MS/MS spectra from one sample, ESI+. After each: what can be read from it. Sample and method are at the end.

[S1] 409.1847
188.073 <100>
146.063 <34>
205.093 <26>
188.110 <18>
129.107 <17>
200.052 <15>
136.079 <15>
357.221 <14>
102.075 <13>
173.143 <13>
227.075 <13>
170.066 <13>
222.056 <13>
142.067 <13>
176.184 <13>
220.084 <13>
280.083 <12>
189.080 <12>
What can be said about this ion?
Best ion formula, uncertain: C19H30NaO8+. This spectrum alone may not be enough to confirm it. Some main peaks are unassigned, so the spectrum may be mixed. RT = 162 s

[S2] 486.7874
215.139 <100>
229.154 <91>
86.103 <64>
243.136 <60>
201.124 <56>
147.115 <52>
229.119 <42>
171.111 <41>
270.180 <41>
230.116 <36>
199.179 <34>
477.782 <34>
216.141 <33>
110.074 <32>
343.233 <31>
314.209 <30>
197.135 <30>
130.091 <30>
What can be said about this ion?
Unassigned. RT = 223 s

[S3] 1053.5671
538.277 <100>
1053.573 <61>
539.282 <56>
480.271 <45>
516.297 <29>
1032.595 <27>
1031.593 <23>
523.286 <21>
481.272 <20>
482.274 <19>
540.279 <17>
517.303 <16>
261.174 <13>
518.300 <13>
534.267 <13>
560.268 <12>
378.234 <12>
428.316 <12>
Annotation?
The ion is C52H90N2NaO14S2+. A better scan would help confirm this. Some main peaks are unassigned, so the spectrum may be mixed. RT = 263 s

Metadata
Species: Mus musculus
Instrument: maXis
Sex: female
Extract: ethanol-water (9:1)
Method: extraction ethanol-water (9:1); C18 positive ESI
Genotype: specific pathogen free
Health: healthy
Data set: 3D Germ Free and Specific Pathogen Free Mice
